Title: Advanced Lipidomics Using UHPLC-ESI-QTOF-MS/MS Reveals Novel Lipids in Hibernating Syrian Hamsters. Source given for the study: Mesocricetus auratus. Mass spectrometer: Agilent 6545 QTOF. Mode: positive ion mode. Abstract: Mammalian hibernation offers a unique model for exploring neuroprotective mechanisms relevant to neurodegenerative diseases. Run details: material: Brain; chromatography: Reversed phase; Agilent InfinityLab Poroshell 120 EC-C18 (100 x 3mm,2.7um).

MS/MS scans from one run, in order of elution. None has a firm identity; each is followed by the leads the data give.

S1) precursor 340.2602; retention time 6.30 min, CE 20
mz=56.050 int=11 "C3H6N+"
mz=69.070 int=10 "C5H9+"
mz=96.081 int=9 "C6H10N+"
mz=113.106 int=14 "C6H13N2+"
mz=114.093 int=6
mz=115.075 int=7 "C6H11O2+"
mz=128.954 int=5
mz=191.141 int=3
mz=195.180 int=7
mz=209.162 int=29
mz=213.202 int=4
mz=226.190 int=6
mz=227.174 int=51
mz=230.228 int=7
mz=322.249 int=100 "C18H32N3O2+ loss of H2O"
mz=323.243 int=5
mz=340.261 int=29 "precursor"
Call: Likely formula C18H33N3O3 ([M+H]+, ion C18H34N3O3+). A better scan would help confirm this.
Structure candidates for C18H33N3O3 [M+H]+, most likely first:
- O=C1CCCCCNC(=O)CCCCCNC(=O)CCCCCN1: 15%
- O=C1CCCCCNC(=O)CCCCC(=O)NCCCCCCN1 (in silico): 11%
- other: 74%

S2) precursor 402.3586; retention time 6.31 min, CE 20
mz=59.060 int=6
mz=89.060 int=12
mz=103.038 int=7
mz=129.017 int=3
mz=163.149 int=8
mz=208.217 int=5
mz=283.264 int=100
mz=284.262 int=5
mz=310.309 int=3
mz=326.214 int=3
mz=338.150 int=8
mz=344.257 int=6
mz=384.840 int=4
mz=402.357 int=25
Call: Fragments with one fitting formula: 103.038 C4H7O3+, 59.060 C2H7N2+. Tentative formulas, best first: C23H48NO4+ 0.34.

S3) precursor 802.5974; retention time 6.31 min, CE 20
mz=59.059 int=2
mz=86.093 int=4
mz=184.073 int=66 "C5H15NO4P+"
mz=406.270 int=4
mz=462.997 int=3
mz=516.948 int=2
mz=550.862 int=3
mz=603.537 int=6
mz=627.007 int=2
mz=670.940 int=3
mz=731.438 int=3
mz=784.568 int=4
mz=802.595 int=100 "precursor"
Call: Likely formula C44H84NO9P ([M+H]+, ion C44H85NO9P+). A better scan would help confirm this.

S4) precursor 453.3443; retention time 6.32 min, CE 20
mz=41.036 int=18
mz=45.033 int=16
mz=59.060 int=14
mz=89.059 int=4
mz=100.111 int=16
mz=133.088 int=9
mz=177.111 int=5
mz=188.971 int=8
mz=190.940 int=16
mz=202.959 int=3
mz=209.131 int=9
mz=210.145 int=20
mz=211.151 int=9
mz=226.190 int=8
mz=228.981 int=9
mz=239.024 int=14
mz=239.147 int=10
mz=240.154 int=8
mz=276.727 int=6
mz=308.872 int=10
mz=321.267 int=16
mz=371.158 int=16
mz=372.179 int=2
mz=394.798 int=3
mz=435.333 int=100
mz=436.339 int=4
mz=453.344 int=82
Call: Precursor loses H2O to 435.333. Fragments with one fitting formula: 59.060 C2H7N2+. Tentative formulas, best first: C24H45N4O4+ 0.34.

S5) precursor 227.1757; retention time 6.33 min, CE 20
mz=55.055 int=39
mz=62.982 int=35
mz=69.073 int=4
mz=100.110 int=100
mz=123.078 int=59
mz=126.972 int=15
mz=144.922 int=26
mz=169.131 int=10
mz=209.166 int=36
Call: Best ion formula, uncertain: C12H23N2O2+. A better scan would help confirm this. Much of the strong signal is not assigned to this ion.

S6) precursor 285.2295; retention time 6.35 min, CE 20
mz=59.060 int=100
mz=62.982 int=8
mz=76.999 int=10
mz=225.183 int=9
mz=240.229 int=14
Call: Fragments with one fitting formula: 59.060 C2H7N2+. Tentative formulas, best first: C14H29N4O2+ 0.12.

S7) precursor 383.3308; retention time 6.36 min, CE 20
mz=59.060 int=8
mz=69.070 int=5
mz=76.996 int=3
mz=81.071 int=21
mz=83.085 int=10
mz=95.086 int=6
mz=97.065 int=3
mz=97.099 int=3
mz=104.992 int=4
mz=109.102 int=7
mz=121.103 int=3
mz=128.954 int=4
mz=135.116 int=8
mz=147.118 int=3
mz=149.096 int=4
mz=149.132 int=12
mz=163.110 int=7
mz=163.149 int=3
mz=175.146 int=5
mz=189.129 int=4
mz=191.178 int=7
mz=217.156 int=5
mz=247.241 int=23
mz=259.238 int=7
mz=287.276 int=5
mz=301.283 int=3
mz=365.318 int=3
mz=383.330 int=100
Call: Best ion formula, uncertain: C27H43O+. The call may need more than this one scan.

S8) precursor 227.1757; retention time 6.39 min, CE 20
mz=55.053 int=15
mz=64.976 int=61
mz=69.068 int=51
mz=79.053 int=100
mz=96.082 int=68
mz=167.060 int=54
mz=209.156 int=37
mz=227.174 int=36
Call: Best ion formula, uncertain: C12H23N2O2+.
